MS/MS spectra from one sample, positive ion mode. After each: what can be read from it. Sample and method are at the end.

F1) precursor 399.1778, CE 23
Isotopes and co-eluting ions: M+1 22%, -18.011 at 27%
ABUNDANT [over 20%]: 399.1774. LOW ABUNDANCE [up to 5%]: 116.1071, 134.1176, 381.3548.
Tentative composition C21H28NaO6+. This ion alone may not settle the call. Elutes at 21.8 min.

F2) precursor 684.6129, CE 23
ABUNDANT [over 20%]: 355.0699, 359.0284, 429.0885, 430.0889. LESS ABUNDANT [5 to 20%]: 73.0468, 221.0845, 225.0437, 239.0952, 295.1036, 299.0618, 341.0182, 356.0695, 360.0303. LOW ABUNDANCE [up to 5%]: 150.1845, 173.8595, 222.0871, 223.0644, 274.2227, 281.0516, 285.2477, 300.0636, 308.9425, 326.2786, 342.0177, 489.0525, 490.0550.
Likely siloxane background ion. The spectrum may be mixed. Elutes at 21.8 min.

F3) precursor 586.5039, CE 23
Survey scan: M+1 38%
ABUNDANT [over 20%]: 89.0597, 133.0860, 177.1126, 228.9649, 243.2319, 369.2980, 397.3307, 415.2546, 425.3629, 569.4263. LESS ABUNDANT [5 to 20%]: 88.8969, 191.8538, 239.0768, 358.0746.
Tentative composition C34H68NO6+. Elutes at 21.7 min.
Peak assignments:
- 243.2319 = C15H31O2+
- 397.3307 = C24H45O4+
- 425.3629 = C26H49O4+

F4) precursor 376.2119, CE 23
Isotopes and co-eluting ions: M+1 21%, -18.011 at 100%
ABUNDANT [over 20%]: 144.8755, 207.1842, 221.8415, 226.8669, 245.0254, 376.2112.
Tentative composition C21H30NO5+. A better scan would help confirm this. Much of the strong signal is not assigned to this ion. Elutes at 21.7 min.

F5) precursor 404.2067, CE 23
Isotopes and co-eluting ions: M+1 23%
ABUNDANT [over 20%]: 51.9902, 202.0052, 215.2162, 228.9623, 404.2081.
Tentative composition C22H30NO6+. A better scan would help confirm this. Much of the strong signal is not assigned to this ion. Elutes at 21.8 min.

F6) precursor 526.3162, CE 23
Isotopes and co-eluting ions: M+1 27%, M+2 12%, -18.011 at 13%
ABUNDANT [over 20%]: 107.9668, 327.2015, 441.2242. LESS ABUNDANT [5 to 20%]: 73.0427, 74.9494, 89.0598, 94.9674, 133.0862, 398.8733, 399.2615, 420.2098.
No confident formula. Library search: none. Elutes at 21.8 min.

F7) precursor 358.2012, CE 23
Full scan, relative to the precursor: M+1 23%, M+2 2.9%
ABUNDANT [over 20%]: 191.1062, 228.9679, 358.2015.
Tentative composition C21H28NO4+. A better scan would help confirm this. Elutes at 21.8 min.

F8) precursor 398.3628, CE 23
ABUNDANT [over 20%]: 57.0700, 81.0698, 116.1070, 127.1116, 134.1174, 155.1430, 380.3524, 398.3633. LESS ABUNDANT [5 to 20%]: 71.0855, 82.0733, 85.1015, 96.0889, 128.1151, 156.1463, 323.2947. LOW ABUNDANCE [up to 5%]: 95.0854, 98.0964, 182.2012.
A weak lead: FA 18:1 amide of diisopropanolamine, C24H47NO3, [M+H]+. The spectrum may be mixed. Elutes at 21.7 min.
Peak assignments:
- 57.0700 = C4H9+
- 71.0855 = C5H11+
- 81.0698 = C6H9+
- 85.1015 = C6H13+
- 95.0854 = C7H11+
- 98.0964 = C6H12N+
- 116.1070 = C6H14NO+
- 127.1116 = C8H15O+
- 134.1174 = C6H16NO2+
- 155.1430 = C10H19O+
- 323.2947 = C21H39O2+
- 380.3524 = C24H46NO2+
- 398.3633 = C24H48NO3+ (precursor)

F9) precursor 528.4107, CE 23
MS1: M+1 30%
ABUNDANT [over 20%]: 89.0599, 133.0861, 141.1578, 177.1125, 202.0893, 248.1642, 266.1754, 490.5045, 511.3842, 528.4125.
Tentative composition C26H58NO9+. Elutes at 21.8 min.
Peak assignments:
- 89.0599 = C4H9O2+
- 133.0861 = C6H13O3+
- 177.1125 = C8H17O4+
- 248.1642 = C15H22NO2+
- 266.1754 = C15H24NO3+
- 511.3842 = C26H55O9+
- 528.4125 = C26H58NO9+ (precursor)

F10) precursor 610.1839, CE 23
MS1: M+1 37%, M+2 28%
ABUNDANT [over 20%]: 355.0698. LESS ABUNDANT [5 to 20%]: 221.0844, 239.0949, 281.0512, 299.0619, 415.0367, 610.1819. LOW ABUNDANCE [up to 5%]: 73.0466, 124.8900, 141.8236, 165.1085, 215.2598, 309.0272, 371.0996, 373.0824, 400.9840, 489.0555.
Likely siloxane background ion. Elutes at 21.7 min.

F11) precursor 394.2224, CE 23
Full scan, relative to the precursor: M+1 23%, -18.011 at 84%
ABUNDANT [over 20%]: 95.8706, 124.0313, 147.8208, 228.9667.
Tentative composition C21H32NO6+. A better scan would help confirm this. Elutes at 21.8 min.

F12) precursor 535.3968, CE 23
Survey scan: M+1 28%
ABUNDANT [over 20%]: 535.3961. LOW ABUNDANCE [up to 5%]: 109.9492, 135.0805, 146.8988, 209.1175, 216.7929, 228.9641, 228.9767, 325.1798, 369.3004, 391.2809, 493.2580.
Tentative composition C30H56NaO6+. This ion alone may not settle the call. Elutes at 21.7 min.

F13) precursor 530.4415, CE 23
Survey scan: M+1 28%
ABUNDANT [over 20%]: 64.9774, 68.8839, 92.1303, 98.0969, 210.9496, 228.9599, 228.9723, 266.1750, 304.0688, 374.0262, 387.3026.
Composition C30H60NO6+; not identified further. A better scan would help confirm this. Much of the strong signal is not assigned to this ion. Elutes at 21.8 min.

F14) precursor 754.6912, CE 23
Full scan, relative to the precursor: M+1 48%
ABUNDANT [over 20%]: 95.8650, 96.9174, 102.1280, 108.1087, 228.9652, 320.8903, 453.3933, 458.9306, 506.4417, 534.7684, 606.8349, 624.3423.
Composition C46H92NO6+; not identified further. Much of the strong signal is not assigned to this ion. Elutes at 21.8 min.

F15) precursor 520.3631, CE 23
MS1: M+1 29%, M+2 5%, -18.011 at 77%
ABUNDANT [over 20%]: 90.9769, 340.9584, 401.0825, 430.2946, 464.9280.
Tentative composition C30H50NO6+. Much of the strong signal is not assigned to this ion. Elutes at 21.8 min.

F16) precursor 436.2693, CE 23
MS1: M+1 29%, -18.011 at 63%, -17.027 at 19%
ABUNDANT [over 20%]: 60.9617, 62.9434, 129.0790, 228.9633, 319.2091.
Tentative composition C24H38NO6+. A better scan would help confirm this. Much of the strong signal is not assigned to this ion. Elutes at 21.8 min.

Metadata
Source: Homo sapiens
Acquired on: Thermo Orbitrap Exploris 240
Strain: HFF-hTERT fibroblasts
Treatment: mock infection
Material: cultured fibroblast cells
Time: 24 hours post infection
Sample: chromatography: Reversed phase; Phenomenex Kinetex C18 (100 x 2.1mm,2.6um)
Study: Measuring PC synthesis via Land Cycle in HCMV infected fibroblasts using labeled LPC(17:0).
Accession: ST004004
